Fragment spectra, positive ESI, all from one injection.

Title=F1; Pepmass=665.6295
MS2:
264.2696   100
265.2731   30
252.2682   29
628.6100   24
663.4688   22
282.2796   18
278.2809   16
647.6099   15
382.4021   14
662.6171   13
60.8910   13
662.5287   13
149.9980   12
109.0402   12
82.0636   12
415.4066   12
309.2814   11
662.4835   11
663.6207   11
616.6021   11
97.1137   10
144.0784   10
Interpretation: Ion formula probably C42H82NO4+. The selected precursor is its M+1 isotope peak. Retention 11.5 min.

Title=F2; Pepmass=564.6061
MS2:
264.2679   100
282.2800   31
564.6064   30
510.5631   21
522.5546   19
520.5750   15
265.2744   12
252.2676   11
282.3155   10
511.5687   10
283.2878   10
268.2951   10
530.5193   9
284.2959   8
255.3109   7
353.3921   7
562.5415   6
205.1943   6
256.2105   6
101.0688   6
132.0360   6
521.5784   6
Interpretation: Ion formula probably C38H78NO+. Retention 11.7 min.
Peaks: 205.1943 C15H25+ | 252.2676 C17H34N+ | 264.2679 C18H34N+ | 282.2800 C18H36NO+ | 282.3155 C19H40N+ | 284.2959 C18H38NO+ | 510.5631 C34H72NO+ | 564.6064 precursor

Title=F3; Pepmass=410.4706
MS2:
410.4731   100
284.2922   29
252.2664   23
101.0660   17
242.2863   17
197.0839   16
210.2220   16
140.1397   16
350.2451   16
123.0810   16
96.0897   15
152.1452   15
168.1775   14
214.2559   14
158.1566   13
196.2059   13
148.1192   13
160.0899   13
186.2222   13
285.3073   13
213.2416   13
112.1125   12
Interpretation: Ion formula probably C28H60N+. This scan alone may not settle the call. Some main peaks are unassigned, so the spectrum may be mixed. Retention 11.5 min.

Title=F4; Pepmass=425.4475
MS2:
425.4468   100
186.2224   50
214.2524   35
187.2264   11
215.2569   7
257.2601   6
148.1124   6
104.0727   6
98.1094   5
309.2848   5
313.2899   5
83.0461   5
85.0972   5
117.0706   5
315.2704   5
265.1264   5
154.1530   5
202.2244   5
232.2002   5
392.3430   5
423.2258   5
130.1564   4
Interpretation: Ion formula probably C27H57N2O+. Retention 11.6 min.
Peaks: 186.2224 C12H28N+ | 214.2524 C14H32N+ | 257.2601 C15H33N2O+ | 425.4468 precursor

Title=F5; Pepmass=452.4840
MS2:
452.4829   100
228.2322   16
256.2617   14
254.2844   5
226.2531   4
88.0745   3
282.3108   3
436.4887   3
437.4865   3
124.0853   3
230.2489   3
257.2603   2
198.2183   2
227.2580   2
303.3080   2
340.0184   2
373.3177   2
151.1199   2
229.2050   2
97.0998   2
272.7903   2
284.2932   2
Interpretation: Ion formula probably C30H62NO+. This scan alone may not settle the call. Retention 11.6 min.

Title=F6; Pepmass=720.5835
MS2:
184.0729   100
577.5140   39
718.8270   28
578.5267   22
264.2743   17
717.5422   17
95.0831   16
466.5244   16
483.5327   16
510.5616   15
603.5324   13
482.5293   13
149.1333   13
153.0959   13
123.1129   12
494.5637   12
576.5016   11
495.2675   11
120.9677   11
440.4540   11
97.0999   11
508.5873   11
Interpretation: Low-mass fragments fit 149.1333 C11H17+. No confident formula. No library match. Retention 11.7 min.

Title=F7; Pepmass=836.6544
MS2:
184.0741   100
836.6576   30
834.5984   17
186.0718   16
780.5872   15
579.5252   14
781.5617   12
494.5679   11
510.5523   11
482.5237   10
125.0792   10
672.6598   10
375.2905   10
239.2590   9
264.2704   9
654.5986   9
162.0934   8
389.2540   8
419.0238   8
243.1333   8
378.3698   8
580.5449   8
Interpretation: Ion formula probably C49H91NO7P+. Retention 11.7 min.
Peaks: 375.2905 C24H39O3+ | 494.5679 C34H72N+ | 580.5449 C40H70NO+ | 780.5872 C45H83NO7P+ | 836.6576 precursor

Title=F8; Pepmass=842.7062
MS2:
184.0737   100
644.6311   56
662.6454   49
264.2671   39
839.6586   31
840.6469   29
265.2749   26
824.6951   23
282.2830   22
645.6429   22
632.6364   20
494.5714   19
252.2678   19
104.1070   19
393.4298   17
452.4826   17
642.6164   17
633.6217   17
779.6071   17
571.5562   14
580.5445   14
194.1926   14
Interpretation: Losses from the precursor: H2O to 824.6951, C6H12O6 to 662.6454. Low-mass fragments fit 104.1070 C5H14NO+. Often a marker: 104.1070 (choline); isomers are possible. No confident formula. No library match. Retention 11.8 min.

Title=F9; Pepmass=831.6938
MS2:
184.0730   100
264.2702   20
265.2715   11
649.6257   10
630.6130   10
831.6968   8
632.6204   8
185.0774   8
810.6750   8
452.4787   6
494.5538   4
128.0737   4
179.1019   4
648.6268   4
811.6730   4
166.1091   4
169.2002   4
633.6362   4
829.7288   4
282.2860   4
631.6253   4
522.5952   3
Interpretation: Ion formula probably C47H96N2O7P+. Retention 11.9 min.
Peaks: 179.1019 C6H15N2O4+ | 648.6268 C42H82NO3+ | 831.6968 precursor

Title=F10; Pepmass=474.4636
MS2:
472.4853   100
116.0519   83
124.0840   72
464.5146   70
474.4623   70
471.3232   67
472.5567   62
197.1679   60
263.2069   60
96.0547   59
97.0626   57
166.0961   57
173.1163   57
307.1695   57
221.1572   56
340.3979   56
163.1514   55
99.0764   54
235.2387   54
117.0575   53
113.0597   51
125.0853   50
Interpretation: Ion formula probably C30H61NNaO+. Another ion of the same compound would help confirm this. Some main peaks are unassigned, so the spectrum may be mixed. Retention 11.8 min.

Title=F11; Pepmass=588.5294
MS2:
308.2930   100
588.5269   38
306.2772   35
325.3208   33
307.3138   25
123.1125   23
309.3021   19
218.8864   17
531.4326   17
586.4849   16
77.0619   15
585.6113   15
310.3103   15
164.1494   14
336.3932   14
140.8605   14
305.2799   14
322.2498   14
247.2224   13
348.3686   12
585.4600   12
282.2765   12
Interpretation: Ion formula probably C36H71NNaO3+. Another ion of the same compound would help confirm this. Retention 11.8 min.

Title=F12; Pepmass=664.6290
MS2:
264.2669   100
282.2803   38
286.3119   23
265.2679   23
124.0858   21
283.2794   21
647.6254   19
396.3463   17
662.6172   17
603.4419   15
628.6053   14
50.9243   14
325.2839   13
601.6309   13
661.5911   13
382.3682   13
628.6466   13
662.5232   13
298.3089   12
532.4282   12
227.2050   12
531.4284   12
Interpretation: The ion is C42H82NO4+. This scan alone may not settle the call. Retention 11.4 min.

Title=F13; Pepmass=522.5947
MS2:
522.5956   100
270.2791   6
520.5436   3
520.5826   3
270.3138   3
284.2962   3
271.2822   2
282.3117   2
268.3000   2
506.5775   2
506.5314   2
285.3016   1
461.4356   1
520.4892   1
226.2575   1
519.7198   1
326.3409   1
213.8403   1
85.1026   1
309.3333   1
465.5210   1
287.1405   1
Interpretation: Ion formula probably C36H76N+. This scan alone may not settle the call. Retention 11.6 min.

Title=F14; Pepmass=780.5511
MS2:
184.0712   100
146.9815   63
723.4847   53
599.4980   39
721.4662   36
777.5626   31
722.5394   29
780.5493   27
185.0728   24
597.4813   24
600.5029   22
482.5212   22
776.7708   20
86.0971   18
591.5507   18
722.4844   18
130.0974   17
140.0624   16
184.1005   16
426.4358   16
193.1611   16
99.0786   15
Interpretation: Ion formula probably C44H79NO8P+. Retention 11.6 min.

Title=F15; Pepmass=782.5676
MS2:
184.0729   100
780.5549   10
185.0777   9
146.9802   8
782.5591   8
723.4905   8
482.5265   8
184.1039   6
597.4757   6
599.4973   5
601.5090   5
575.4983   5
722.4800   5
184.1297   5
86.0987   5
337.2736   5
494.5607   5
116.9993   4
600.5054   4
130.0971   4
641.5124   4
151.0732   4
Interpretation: Likely formula C44H80NO8P ([M+H]+, ion C44H81NO8P+). Retention 11.8 min.
Peaks: 337.2736 C21H37O3+ | 482.5265 C32H68NO+ | 723.4905 C41H72O8P+

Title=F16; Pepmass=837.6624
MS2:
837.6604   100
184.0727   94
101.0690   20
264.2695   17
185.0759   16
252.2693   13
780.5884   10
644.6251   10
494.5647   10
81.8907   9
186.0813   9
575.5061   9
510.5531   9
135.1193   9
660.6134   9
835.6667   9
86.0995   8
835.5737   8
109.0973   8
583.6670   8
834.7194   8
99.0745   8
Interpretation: Ion formula probably C49H91NO7P+. Retention 11.9 min.

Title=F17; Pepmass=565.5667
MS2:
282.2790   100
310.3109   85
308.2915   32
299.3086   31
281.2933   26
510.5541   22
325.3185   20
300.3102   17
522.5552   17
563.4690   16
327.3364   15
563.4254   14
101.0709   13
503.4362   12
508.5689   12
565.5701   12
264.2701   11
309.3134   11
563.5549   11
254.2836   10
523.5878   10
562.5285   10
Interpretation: Ion formula probably C36H73N2O2+. Retention 11.2 min.
Peaks: 101.0709 C4H9N2O+ | 254.2836 C17H36N+ | 264.2701 C18H34N+ | 281.2933 C18H37N2+ | 282.2790 C18H36NO+ | 309.3134 C21H41O+ | 310.3109 C20H40NO+ | 327.3364 C20H43N2O+ | 565.5701 precursor
Chance of each structure for C36H72N2O2 [M+H]+: N-[2-(hexadecanoylamino)ethyl]octadecanamide, CCCCCCCCCCCCCCCCCC(=O)NCCNC(=O)CCCCCCCCCCCCCCC (29%) | N-[4-(hexadecanoylamino)butyl]hexadecanamide, CCCCCCCCCCCCCCCC(=O)NCCCCNC(=O)CCCCCCCCCCCCCCC (7%) | not listed (64%)

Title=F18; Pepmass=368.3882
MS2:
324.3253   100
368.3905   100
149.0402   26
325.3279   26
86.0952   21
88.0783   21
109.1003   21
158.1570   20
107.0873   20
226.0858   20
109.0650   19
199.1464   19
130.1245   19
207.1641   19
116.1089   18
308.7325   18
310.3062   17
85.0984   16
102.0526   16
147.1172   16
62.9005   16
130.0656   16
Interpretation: Ion formula probably C24H50NO+. This scan alone may not settle the call. Retention 11.9 min.

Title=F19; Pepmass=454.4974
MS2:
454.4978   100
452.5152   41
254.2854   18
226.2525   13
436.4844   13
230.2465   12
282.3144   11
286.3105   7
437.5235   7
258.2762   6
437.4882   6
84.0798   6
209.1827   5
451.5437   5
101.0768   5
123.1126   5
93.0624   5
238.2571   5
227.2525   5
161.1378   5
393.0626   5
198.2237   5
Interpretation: Ion formula probably C30H64NO+. Retention 11.2 min.

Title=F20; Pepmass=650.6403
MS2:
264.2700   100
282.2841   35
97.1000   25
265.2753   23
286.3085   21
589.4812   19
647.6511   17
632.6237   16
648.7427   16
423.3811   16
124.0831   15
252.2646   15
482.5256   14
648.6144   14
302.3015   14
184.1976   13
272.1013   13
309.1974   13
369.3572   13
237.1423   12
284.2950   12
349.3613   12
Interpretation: The ion is C42H84NO3+. This scan alone may not settle the call. Some main peaks are unassigned, so the spectrum may be mixed. Retention 11.3 min.

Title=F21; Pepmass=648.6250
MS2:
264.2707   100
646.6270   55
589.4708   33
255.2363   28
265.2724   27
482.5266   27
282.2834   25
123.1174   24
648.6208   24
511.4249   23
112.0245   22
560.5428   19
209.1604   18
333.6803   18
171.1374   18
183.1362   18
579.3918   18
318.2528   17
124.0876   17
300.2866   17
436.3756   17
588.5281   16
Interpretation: The ion is C42H82NO3+. This scan alone may not settle the call. Some main peaks are unassigned, so the spectrum may be mixed. Retention 11.3 min.

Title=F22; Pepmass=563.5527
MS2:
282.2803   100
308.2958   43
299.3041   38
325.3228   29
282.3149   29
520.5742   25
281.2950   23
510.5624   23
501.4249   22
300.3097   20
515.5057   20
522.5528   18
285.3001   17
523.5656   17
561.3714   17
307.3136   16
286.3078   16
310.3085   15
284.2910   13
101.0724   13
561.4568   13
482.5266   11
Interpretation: Ion formula probably C36H71N2O2+. This scan alone may not settle the call. Retention 11.4 min.

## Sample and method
Study organism: Pseudomonas aeruginosa group
MS platform: maXis
Study design: Sputum samples from people with cystic fibrosis, healthy controls and a control group were grown in artificial media mimicking the CF lung at different pH values. The design tests how medium pH affects the metabolome of the resulting cultures. Raw sputum samples are also included.
Setting: pH 8.5
Material: sputum culture in artificial CF medium
Study: WinCF pH Experiments
Tags: cystic fibrosis
Repository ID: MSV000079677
